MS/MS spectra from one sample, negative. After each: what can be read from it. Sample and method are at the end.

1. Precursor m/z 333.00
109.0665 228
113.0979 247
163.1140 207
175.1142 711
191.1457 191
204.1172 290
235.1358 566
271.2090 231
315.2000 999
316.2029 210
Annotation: No formula scored well. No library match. Retention 629 s. Collision energy 15.

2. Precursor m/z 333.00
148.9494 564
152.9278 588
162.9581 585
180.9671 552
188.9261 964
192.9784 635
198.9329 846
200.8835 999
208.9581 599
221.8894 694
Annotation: No formula scored well. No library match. Retention 382 s. Collision energy 15.

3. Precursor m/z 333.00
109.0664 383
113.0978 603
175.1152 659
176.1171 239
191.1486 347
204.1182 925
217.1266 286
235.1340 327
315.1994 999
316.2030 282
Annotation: No formula scored well. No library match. Retention 615 s. Collision energy 15.

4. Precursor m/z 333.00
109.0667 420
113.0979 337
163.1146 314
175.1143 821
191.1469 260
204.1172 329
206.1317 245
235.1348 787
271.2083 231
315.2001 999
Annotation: No formula scored well. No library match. Retention 634 s. Collision energy 15.

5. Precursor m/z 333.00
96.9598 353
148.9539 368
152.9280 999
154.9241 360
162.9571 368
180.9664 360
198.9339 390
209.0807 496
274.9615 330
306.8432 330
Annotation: No formula scored well. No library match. Retention 474 s. Collision energy 15.

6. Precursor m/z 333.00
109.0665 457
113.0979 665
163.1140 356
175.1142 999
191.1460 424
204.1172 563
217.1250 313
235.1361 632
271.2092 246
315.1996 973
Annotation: No formula scored well. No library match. Retention 623 s. Collision energy 15.

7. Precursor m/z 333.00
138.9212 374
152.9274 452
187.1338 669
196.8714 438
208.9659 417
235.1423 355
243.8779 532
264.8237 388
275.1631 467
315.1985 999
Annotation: No formula scored well. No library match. Retention 585 s. Collision energy 15.

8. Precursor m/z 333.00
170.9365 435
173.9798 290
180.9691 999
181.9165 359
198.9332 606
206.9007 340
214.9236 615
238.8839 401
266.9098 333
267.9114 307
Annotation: No formula scored well. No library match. Retention 19 s. Collision energy 15.

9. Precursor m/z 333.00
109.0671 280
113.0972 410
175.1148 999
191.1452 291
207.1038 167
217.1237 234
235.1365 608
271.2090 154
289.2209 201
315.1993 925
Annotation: No formula scored well. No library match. Retention 638 s. Collision energy 15.

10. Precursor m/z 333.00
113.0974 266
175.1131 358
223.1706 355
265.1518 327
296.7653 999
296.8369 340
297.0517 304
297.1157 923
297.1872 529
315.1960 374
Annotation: No formula scored well. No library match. Retention 621 s. Collision energy 15.

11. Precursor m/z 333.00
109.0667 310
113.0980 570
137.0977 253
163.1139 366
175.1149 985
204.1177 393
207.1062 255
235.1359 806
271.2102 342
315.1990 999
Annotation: No formula scored well. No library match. Retention 636 s. Collision energy 15.

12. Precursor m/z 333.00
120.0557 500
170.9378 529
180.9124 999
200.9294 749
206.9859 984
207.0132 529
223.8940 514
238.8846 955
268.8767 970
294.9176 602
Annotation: No formula scored well. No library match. Retention 139 s. Collision energy 15.

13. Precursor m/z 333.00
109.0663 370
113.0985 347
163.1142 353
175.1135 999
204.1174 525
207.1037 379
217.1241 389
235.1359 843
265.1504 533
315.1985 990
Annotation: No formula scored well. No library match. Retention 608 s. Collision energy 15.

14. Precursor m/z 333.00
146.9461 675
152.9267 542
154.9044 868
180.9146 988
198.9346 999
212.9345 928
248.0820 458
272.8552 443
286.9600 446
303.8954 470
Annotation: No formula scored well. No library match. Retention 277 s. Collision energy 15.

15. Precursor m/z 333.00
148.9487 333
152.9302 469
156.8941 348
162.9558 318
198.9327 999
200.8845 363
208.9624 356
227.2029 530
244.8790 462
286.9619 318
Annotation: No formula scored well. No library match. Retention 535 s. Collision energy 15.

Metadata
Acquired on: Waters SYNAPT G2-S
